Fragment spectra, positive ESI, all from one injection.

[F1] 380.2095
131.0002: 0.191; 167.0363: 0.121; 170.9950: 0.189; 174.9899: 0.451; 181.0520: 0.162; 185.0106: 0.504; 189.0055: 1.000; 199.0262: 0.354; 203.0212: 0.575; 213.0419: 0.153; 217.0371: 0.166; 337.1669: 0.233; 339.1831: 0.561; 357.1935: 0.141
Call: Likely metal adduct ion. Observed at 8.4 min.

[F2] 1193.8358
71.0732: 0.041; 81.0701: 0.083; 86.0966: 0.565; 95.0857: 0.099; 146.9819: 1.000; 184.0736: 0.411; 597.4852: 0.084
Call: Fragments with one fitting formula: 95.0857 C7H11+, 86.0966 C5H12N+, 81.0701 C6H9+. Observed at 8.5 min.

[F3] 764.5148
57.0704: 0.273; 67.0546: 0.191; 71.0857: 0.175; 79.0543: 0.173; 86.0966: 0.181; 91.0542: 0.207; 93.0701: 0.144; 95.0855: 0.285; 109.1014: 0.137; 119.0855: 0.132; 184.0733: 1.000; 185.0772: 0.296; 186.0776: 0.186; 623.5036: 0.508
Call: Fragments with one fitting formula: 119.0855 C9H11+, 109.1014 C8H13+, 95.0855 C7H11+, 93.0701 C7H9+, 91.0542 C7H7+, 86.0966 C5H12N+, 79.0543 C6H7+, 71.0857 C5H11+, 67.0546 C5H7+, 57.0704 C4H9+. Observed at 8.7 min.

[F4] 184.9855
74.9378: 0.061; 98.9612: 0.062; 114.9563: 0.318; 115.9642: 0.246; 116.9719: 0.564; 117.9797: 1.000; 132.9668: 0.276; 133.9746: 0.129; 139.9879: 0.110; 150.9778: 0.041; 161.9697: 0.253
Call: Likely inorganic or metal-containing ion. Observed at 8.2 min.

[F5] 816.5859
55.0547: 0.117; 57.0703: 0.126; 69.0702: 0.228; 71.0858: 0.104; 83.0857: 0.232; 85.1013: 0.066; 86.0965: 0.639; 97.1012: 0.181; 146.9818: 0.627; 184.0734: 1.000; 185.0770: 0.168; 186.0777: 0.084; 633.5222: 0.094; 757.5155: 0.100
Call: Fragments with one fitting formula: 97.1012 C7H13+, 86.0965 C5H12N+, 85.1013 C6H13+, 83.0857 C6H11+, 71.0858 C5H11+, 69.0702 C5H9+, 57.0703 C4H9+, 55.0547 C4H7+. Observed at 8.2 min.

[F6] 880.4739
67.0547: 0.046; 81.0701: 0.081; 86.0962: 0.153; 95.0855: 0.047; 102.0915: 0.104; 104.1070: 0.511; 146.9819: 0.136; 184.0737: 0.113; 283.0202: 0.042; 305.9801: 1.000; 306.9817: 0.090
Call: Fragments with one fitting formula: 104.1070 C5H14NO+, 102.0915 C5H12NO+, 86.0962 C5H12N+, 81.0701 C6H9+. Observed at 8.5 min.

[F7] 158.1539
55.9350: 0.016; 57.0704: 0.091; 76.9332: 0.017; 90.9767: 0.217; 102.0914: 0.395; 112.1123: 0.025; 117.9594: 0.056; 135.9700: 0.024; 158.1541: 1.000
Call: C9H20NO+; most likely C9H19NO as [M+H]+. No structure assigned. Observed at 8.2 min.
Annotated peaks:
  158.1541 = precursor
  112.1123 = C7H14N+ (C2H6O lost)
  102.0914 = C5H12NO+ (C4H8 lost)
  57.0704 = C4H9+ (C5H11NO lost)

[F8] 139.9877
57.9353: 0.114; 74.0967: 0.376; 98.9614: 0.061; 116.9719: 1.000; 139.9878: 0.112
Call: Likely inorganic or metal-containing ion. This scan alone may not settle the call. Observed at 8.5 min.

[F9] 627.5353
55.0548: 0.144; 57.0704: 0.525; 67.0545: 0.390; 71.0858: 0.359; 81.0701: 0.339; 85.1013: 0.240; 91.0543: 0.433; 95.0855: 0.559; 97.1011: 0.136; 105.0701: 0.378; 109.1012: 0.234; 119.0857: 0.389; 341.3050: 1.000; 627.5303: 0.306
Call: Best ion formula, uncertain: C41H71O4+. Observed at 8.2 min.
Annotated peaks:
  627.5303 = precursor
  341.3050 = C21H41O3+
  119.0857 = C9H11+
  109.1012 = C8H13+
  105.0701 = C8H9+
  97.1011 = C7H13+
  95.0855 = C7H11+
  91.0543 = C7H7+
  85.1013 = C6H13+
  81.0701 = C6H9+
  71.0858 = C5H11+
  67.0545 = C5H7+
  57.0704 = C4H9+
  55.0548 = C4H7+

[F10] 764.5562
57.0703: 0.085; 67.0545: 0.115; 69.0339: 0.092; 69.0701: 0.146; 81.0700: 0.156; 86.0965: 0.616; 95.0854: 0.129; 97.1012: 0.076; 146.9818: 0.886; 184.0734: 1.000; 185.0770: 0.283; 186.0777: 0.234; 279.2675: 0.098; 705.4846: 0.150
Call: Best ion formula, uncertain: C42H80NNaO7P+. Observed at 8.2 min.
Annotated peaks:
  705.4846 = C39H71NaO7P+ (C3H9N lost)
  279.2675 = C19H35O+
  146.9818 = C2H5NaO4P+
  97.1012 = C7H13+
  95.0854 = C7H11+
  86.0965 = C5H12N+
  81.0700 = C6H9+
  69.0701 = C5H9+
  69.0339 = C4H5O+
  67.0545 = C5H7+
  57.0703 = C4H9+

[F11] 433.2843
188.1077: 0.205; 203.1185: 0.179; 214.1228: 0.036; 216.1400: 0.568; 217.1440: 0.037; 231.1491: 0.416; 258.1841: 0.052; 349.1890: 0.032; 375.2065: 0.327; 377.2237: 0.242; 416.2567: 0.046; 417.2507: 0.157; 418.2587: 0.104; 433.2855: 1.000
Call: The ion is C28H37N2O2+. Likely class: Quinolines and derivatives. Observed at 8.6 min.
Annotated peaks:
  433.2855 = precursor
  416.2567 = C28H34NO2+ (NH3 lost)
  377.2237 = C24H29N2O2+ (C4H8 lost)
  375.2065 = C24H27N2O2+ (C4H10 lost)
  231.1491 = C14H19N2O+
  214.1228 = C14H16NO+
  203.1185 = C12H15N2O+
  188.1077 = C12H14NO+

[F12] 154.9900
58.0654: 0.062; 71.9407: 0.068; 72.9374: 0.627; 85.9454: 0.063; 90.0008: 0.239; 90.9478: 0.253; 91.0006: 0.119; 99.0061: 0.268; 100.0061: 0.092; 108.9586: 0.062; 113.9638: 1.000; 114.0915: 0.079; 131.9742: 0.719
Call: Likely inorganic or metal-containing ion. Observed at 8.5 min.

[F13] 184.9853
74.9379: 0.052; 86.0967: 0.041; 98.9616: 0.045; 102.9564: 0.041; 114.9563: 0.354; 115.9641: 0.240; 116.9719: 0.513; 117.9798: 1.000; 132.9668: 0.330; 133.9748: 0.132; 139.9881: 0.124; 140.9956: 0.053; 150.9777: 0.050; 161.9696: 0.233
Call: Likely inorganic or metal-containing ion. Observed at 8.7 min.

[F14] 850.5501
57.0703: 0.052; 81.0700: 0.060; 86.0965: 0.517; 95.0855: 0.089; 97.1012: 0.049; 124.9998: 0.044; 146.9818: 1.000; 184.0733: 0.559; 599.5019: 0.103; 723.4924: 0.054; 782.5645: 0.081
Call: Fragments with one fitting formula: 95.0855 C7H11+, 86.0965 C5H12N+, 81.0700 C6H9+, 57.0703 C4H9+. Observed at 8.3 min.

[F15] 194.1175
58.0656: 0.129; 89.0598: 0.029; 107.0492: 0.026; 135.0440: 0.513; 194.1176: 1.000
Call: Tentatively (4-carboxyphenyl)methyl-trimethylazanium, C[N+](C)(C)Cc1ccc(C(=O)O)cc1 (C11H16NO2, [M]+). Observed at 8.5 min.
Chance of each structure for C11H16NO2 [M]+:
  (4-carboxyphenyl)methyl-trimethylazanium, C[N+](C)(C)Cc1ccc(C(=O)O)cc1 (0.58)
  (3-carboxyphenyl)methyl-trimethylazanium, C[N+](C)(C)Cc1cccc(C(=O)O)c1 (0.06)
  other (0.36)
Annotated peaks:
  194.1176 = precursor
  135.0440 = C8H7O2+ (C3H9N lost)
  107.0492 = C7H7O+ (C4H9NO lost)
  58.0656 = C3H8N+ (C8H8O2 lost)

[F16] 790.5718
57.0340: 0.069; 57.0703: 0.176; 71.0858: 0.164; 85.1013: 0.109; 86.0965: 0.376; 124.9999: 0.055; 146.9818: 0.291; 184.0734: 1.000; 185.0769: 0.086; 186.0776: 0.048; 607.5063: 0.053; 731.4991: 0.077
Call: Best ion formula, uncertain: C44H82NNaO7P+. Likely class: Glycerophospholipids. Observed at 8.2 min.
Annotated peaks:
  731.4991 = C41H73NaO7P+ (C3H9N lost)
  146.9818 = C2H5NaO4P+
  86.0965 = C5H12N+
  85.1013 = C6H13+
  71.0858 = C5H11+
  57.0703 = C4H9+
  57.0340 = C3H5O+

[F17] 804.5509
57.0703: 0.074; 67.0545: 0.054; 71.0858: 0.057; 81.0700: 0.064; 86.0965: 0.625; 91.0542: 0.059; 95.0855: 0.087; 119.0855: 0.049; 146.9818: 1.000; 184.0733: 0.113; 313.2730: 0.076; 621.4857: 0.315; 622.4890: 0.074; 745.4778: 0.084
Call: A weak lead: PC 36:4, C44H80NO8P, [M+Na]+. Observed at 8.2 min.
Annotated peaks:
  745.4778 = C41H71NaO8P+ (C3H9N lost)
  313.2730 = C19H37O3+
  146.9818 = C2H5NaO4P+
  119.0855 = C9H11+
  95.0855 = C7H11+
  91.0542 = C7H7+
  86.0965 = C5H12N+
  81.0700 = C6H9+
  71.0858 = C5H11+
  67.0545 = C5H7+
  57.0703 = C4H9+

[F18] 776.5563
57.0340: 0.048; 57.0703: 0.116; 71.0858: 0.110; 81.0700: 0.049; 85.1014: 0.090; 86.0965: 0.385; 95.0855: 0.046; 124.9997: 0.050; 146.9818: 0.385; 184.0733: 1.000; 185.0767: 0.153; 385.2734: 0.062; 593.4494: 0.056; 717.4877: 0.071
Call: Best ion formula, uncertain: C45H79NO7P+. This scan alone may not settle the call. Observed at 8.4 min.
Annotated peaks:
  717.4877 = C42H70O7P+ (C3H9N lost)
  385.2734 = C25H37O3+
  184.0733 = C5H15NO4P+
  124.9997 = C2H6O4P+
  95.0855 = C7H11+
  86.0965 = C5H12N+
  85.1014 = C6H13+
  81.0700 = C6H9+
  71.0858 = C5H11+
  57.0703 = C4H9+
  57.0340 = C3H5O+

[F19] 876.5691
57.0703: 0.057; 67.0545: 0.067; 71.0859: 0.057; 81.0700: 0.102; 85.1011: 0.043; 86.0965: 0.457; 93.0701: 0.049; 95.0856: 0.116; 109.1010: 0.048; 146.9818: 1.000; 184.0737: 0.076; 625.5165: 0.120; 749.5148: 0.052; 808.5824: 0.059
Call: Fragments with one fitting formula: 95.0856 C7H11+, 86.0965 C5H12N+, 81.0700 C6H9+, 71.0859 C5H11+, 67.0545 C5H7+, 57.0703 C4H9+. Observed at 8.3 min.

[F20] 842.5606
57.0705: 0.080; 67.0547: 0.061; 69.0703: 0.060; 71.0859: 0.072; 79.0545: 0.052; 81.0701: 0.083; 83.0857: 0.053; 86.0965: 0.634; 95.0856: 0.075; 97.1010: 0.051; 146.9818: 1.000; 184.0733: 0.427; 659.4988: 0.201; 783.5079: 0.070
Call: Fragments with one fitting formula: 97.1010 C7H13+, 95.0856 C7H11+, 86.0965 C5H12N+, 83.0857 C6H11+, 81.0701 C6H9+, 79.0545 C6H7+, 71.0859 C5H11+, 69.0703 C5H9+, 67.0547 C5H7+, 57.0705 C4H9+. Observed at 8.2 min.

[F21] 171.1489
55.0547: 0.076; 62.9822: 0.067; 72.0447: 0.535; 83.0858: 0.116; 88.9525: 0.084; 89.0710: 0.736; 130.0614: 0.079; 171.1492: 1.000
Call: C9H19N2O+; most likely C9H18N2O as [M+H]+. No structure assigned. Observed at 8.3 min.
Chance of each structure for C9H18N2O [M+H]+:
  3-Cyclohexyl-1,1-dimethylurea, CN(C)C(=O)NC1CCCCC1 (0.27)
  other (0.73)
Annotated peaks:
  171.1492 = precursor
  89.0710 = C3H9N2O+ (C6H10 lost)
  83.0858 = C6H11+ (C3H8N2O lost)
  72.0447 = C3H6NO+ (C6H13N lost)
  55.0547 = C4H7+ (C5H12N2O lost)

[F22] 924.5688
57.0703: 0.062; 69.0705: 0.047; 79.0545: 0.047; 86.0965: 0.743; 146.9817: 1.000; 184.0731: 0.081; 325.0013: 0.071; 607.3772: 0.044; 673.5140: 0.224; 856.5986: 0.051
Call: Fragments with one fitting formula: 86.0965 C5H12N+, 57.0703 C4H9+. Observed at 8.2 min.

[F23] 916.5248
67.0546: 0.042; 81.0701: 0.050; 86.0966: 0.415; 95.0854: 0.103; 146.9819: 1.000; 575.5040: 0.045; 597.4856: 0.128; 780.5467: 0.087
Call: Fragments with one fitting formula: 95.0854 C7H11+, 86.0966 C5H12N+. Observed at 8.4 min.

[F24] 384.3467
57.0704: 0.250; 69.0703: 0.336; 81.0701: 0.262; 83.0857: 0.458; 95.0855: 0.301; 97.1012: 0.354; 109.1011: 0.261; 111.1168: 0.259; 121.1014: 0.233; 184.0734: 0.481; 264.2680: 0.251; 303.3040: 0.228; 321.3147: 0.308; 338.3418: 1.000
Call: Mass differences fit CH2O2 to 338.3418. Fragments with one fitting formula: 121.1014 C9H13+, 111.1168 C8H15+, 109.1011 C8H13+, 97.1012 C7H13+, 95.0855 C7H11+, 83.0857 C6H11+, 81.0701 C6H9+, 69.0703 C5H9+, 57.0704 C4H9+. Observed at 8.3 min.

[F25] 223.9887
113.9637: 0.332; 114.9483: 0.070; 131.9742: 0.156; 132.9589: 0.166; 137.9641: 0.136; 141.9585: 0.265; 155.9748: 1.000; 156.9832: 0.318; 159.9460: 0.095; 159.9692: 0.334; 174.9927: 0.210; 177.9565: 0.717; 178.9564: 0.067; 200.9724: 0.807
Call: Likely inorganic or metal-containing ion. Observed at 8.6 min.

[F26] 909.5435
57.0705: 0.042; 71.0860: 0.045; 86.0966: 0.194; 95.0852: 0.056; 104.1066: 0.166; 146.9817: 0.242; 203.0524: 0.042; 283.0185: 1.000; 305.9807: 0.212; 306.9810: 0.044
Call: Fragments with one fitting formula: 104.1066 C5H14NO+, 95.0852 C7H11+, 86.0966 C5H12N+. Observed at 8.4 min.

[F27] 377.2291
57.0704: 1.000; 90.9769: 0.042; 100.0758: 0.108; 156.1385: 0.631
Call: Fragments with one fitting formula: 156.1385 C9H18NO+, 100.0758 C5H10NO+, 57.0704 C4H9+. Observed at 8.2 min.

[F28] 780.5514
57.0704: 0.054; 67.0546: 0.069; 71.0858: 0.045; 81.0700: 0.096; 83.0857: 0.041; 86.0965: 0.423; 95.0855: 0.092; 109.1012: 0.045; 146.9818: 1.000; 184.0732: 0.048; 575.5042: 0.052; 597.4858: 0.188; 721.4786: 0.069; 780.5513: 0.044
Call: C42H80NNaO8P+; most likely C42H80NO8P as [M+Na]+. No structure assigned. Likely class: Glycerophospholipids. Observed at 8.4 min.
Annotated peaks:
  780.5513 = precursor
  721.4786 = C39H71NaO8P+ (C3H9N lost)
  575.5042 = C37H67O4+
  146.9818 = C2H5NaO4P+
  109.1012 = C8H13+
  95.0855 = C7H11+
  86.0965 = C5H12N+
  83.0857 = C6H11+
  81.0700 = C6H9+
  71.0858 = C5H11+
  67.0546 = C5H7+
  57.0704 = C4H9+

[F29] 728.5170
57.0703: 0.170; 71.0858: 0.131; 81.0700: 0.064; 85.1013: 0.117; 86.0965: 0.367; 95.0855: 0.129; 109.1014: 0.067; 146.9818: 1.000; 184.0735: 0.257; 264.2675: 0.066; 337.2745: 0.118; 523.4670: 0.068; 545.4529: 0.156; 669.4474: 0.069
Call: C38H76NNaO8P+; most likely C38H76NO8P as [M+Na]+. No structure assigned. Likely class: Glycerophospholipids. This scan alone may not settle the call. Observed at 8.3 min.
Annotated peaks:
  669.4474 = C35H67NaO8P+ (C3H9N lost)
  545.4529 = C33H62NaO4+ (C5H14NO4P lost)
  337.2745 = C21H37O3+
  264.2675 = C18H34N+
  146.9818 = C2H5NaO4P+
  109.1014 = C8H13+
  95.0855 = C7H11+
  86.0965 = C5H12N+
  85.1013 = C6H13+
  81.0700 = C6H9+
  71.0858 = C5H11+
  57.0703 = C4H9+
